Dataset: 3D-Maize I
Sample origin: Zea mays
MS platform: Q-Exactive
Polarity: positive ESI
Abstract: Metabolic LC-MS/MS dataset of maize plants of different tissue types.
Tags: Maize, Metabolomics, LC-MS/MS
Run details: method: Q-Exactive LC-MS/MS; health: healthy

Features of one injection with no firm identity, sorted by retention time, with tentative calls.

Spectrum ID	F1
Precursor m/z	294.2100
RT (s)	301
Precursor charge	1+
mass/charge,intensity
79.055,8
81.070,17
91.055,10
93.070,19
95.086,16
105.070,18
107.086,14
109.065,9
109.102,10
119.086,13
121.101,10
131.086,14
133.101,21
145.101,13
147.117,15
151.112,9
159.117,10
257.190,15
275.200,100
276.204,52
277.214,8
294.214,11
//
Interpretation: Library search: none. Formula: undetermined. By mass alone: 93.070 C7H9+, 91.055 C7H7+, 81.070 C6H9+, 79.055 C6H7+.

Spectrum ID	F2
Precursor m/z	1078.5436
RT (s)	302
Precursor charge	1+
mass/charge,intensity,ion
79.055,11,
81.071,20,
93.071,25,
95.087,25,
97.102,11,C7H13+
105.071,12,C8H9+
107.087,19,
109.103,23,
125.097,18,C8H13O+
133.103,12,
151.041,32,
159.118,11,
303.126,18,C20H17NO2+•
335.258,100,C21H35O3+
349.134,22,C11H25O12+
423.164,51,C21H27O9+
441.177,36,C21H29O10+
665.380,11,C35H55NO11+•
683.378,58,
684.395,20,
701.390,67,C39H57O11+
702.408,32,C35H60NO13+
//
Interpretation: Best ion formula, uncertain: C51H84NO23+.

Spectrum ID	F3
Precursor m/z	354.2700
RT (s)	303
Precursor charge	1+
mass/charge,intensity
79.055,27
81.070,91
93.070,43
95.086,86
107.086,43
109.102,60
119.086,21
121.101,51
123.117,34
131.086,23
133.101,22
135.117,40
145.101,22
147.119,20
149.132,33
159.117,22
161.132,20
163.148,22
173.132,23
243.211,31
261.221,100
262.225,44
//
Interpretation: Best ion formula, uncertain: C21H37O4+. The selected precursor is its M+1 isotope peak.

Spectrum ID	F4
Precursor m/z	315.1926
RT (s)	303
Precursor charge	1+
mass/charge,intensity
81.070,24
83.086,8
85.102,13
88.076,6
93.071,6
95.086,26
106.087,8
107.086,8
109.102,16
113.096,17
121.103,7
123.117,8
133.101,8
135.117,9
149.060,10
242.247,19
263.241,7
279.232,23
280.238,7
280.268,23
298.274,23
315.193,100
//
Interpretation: Composition C18H28NaO3+; not identified further. This ion alone may not settle the call.

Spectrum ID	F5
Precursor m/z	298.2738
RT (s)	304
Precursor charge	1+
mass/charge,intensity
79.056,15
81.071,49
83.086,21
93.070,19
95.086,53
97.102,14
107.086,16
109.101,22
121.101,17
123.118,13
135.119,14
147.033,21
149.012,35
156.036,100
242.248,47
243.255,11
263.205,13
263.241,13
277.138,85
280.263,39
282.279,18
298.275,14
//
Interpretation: Composition C18H36NO2+; not identified further.

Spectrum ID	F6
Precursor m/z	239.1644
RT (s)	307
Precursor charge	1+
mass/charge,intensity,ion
79.055,55,C6H7+
81.070,47,C6H9+
83.050,23,C5H7O+
83.086,21,C6H11+
87.045,39,C4H7O2+
91.055,37,C7H7+
93.070,100,C7H9+
95.086,52,C7H11+
97.103,20,
105.070,34,C8H9+
107.086,27,C8H11+
109.102,29,C8H13+
119.087,26,
129.070,25,C10H9+
147.117,89,C11H15+ (loss of C3H8O3)
158.081,20,
161.133,26,C12H17+ (loss of C2H6O3)
171.119,50,
172.097,76,
189.128,19,C13H17O+ (loss of CH6O2)
200.201,25,
207.141,22,
//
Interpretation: Ion C14H23O3+, likely [M+H]+ of C14H22O3; structure open.

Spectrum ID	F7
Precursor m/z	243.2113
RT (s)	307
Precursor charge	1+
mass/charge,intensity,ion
81.071,30,C6H9+
83.086,77,C6H11+
93.070,12,C7H9+
95.086,33,C7H11+
97.102,13,C7H13+
105.070,9,C8H9+
107.086,16,C8H11+
109.102,31,C8H13+
119.086,15,C9H11+
121.101,19,C9H13+
123.117,13,C9H15+
133.101,19,C10H13+
135.117,25,C10H15+
145.101,16,C11H13+ (loss of C7H14)
147.119,22,
159.117,15,C12H15+ (loss of C6H12)
161.132,23,C12H17+ (loss of C6H10)
165.164,12,C12H21+ (loss of C6H6)
173.133,17,C13H17+ (loss of C5H10)
187.149,12,C14H19+ (loss of C4H8)
227.200,68,
243.211,100,precursor
//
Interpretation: Best ion formula, uncertain: C18H27+.

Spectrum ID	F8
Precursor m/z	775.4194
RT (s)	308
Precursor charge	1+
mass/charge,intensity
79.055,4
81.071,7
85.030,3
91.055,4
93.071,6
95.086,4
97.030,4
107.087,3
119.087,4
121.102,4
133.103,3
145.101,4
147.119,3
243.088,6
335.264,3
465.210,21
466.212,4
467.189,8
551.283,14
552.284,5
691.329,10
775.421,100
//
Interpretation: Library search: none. Formula: undetermined. By mass alone: 145.101 C11H13+, 121.102 C9H13+, 95.086 C7H11+, 91.055 C7H7+, 81.071 C6H9+, 79.055 C6H7+. Commonly read as 91.055 (benzyl or tropylium), though other structures fit.
